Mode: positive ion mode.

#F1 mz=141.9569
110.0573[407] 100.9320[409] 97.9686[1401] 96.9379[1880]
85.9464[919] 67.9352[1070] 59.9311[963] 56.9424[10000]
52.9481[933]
Reads as inorganic or metal-containing ion.

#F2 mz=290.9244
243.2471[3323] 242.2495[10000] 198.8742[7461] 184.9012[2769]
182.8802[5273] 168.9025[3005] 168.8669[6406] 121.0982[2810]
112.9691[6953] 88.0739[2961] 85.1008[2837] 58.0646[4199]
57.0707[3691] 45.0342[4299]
Small ions: 85.1008 C6H13+, 58.0646 C3H8N+, 57.0707 C4H9+, 45.0342 C2H5O+.

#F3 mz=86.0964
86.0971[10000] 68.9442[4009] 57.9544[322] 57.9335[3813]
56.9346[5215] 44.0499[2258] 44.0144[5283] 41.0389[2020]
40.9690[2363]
Tentative composition C5H12N+. This spectrum alone may not be enough to confirm it. Much of the strong signal is not assigned to this ion.

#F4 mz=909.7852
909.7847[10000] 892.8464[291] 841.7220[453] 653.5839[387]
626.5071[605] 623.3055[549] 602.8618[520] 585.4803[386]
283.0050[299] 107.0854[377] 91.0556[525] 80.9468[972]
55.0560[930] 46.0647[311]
Losses from the precursor: C5H8 to 841.7220. Small ions: 107.0854 C8H11+, 46.0647 C2H8N+.

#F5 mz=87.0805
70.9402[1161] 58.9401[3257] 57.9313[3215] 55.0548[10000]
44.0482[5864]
Ion C5H11O+, likely [M+H]+ of C5H10O; structure open.

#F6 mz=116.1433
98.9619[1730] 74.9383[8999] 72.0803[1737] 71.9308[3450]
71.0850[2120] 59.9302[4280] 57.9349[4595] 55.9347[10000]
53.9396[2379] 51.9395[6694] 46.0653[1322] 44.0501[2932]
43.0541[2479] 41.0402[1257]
Ion C7H18N+, likely [M+H]+ of C7H17N; structure open. Much of the strong signal is not assigned to this ion.

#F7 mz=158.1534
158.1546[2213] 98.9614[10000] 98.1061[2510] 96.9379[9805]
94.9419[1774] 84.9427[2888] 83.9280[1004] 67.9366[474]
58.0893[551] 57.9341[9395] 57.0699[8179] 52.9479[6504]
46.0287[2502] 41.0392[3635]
Tentative composition C9H20NO+. This spectrum alone may not be enough to confirm it. Much of the strong signal is not assigned to this ion.

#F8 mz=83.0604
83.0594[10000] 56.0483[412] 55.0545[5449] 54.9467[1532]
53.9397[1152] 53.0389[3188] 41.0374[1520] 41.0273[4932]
Ion C4H7N2+, likely [M+H]+ of C4H6N2; structure open.

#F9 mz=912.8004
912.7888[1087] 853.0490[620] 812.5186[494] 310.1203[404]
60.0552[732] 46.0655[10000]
Tentative composition C58H106NO6+.

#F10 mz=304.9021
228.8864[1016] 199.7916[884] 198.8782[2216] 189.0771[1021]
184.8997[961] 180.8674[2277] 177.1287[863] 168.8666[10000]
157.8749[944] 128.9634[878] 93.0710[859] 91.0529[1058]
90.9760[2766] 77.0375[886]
Reads as inorganic or metal-containing ion.

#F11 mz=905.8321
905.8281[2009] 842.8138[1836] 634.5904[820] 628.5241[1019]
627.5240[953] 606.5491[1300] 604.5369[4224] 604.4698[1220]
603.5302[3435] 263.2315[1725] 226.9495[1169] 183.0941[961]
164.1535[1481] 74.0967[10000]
Small ions: 74.0967 C4H12N+.

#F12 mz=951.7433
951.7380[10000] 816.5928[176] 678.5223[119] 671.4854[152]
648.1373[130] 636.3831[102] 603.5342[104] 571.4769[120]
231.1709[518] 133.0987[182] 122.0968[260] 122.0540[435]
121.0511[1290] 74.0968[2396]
Small ions: 122.0968 C8H12N+, 74.0968 C4H12N+.

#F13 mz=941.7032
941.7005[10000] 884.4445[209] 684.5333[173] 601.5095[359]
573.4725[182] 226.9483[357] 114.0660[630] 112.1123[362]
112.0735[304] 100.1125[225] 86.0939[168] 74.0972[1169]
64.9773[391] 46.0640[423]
Small ions: 112.1123 C7H14N+, 100.1125 C6H14N+, 74.0972 C4H12N+, 46.0640 C2H8N+.

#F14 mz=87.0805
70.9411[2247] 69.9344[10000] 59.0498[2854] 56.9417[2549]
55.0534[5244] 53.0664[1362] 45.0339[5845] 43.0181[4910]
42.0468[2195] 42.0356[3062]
Ion C5H11O+, likely [M+H]+ of C5H10O; structure open.
Ranked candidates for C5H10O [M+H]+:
  2-methyl-3-buten-2-ol, C=CC(C)(C)O, p=25%
  2-Pentanone, CCCC(C)=O, p=12%
  Pentanal, CCCCC=O, p=6%
  not listed, p=57%
Annotated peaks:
  59.0498: C3H7O+
  55.0534: C4H7+
  45.0339: C2H5O+
  43.0181: C2H3O+

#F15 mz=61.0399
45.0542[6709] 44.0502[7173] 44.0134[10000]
Tentative composition CH5N2O+.

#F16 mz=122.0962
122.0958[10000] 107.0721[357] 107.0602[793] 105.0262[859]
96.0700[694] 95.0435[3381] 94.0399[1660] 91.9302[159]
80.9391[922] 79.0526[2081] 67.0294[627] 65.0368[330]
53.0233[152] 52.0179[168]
Ion C8H12N+, likely [M+H]+ of C8H11N; structure open.

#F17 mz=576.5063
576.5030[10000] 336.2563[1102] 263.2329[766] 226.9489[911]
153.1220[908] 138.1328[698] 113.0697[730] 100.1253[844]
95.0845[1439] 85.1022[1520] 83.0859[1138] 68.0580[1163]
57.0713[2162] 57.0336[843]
Small ions: 85.1022 C6H13+, 83.0859 C6H11+, 57.0336 C3H5O+.

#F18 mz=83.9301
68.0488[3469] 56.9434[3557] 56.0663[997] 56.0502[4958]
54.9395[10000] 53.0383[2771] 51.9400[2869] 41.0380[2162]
Not annotated.

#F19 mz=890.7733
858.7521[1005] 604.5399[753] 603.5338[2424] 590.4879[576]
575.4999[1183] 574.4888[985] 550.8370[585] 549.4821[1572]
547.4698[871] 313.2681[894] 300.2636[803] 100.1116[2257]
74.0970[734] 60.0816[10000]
Losses from the precursor: CH4O to 858.7521. Small ions: 100.1116 C6H14N+, 74.0970 C4H12N+, 60.0816 C3H10N+.

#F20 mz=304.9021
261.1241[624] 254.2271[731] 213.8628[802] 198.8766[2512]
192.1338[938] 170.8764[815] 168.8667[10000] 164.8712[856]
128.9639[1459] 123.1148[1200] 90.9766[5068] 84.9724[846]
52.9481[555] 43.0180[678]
Reads as inorganic or metal-containing ion.

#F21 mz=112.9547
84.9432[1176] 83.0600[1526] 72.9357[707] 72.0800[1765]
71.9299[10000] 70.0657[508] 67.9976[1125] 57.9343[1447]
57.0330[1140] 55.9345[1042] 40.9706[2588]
Reads as inorganic or metal-containing ion. A better scan would help confirm this.

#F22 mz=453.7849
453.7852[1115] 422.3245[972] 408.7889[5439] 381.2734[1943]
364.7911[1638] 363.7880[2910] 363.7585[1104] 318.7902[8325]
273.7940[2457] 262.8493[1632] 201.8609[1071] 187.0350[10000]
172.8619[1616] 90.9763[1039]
Reads as inorganic or metal-containing ion.

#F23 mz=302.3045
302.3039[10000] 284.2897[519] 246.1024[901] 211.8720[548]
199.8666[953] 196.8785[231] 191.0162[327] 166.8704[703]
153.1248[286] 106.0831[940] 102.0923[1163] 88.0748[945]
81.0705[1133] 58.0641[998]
Composition C18H40NO2+; not identified further.

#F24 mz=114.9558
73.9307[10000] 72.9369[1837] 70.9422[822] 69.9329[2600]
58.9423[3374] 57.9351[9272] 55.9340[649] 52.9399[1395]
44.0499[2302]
Reads as inorganic or metal-containing ion.

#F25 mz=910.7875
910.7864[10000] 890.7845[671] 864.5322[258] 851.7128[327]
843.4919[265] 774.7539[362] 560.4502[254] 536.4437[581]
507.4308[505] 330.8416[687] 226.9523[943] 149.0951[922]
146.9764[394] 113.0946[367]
Losses from the precursor: HF to 890.7845, C3H9N to 851.7128.

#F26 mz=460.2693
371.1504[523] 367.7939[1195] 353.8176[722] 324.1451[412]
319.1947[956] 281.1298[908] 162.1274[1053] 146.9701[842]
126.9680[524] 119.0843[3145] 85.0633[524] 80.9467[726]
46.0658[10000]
Small ions: 162.1274 C11H16N+, 46.0658 C2H8N+.

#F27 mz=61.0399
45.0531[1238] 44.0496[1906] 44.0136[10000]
Tentative composition CH5N2O+.
Ranked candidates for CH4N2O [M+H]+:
  Urea, NC(N)=O, p=45%
  not listed, p=55%
Annotated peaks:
  44.0136: CH2NO+

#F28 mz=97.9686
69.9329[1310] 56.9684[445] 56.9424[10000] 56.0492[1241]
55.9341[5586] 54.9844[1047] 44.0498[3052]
Reads as inorganic or metal-containing ion.

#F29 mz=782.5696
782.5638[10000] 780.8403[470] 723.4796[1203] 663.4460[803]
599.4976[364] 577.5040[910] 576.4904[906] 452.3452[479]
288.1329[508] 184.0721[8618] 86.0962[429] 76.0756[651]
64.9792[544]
Tentative composition C44H81NO8P+.
Annotated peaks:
  782.5638: precursor
  184.0721: C5H15NO4P+
  86.0962: C5H12N+
  76.0756: C3H10NO+

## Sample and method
Species: Homo sapiens
Acquired on: 6545 Q-TOF LC/MS
Study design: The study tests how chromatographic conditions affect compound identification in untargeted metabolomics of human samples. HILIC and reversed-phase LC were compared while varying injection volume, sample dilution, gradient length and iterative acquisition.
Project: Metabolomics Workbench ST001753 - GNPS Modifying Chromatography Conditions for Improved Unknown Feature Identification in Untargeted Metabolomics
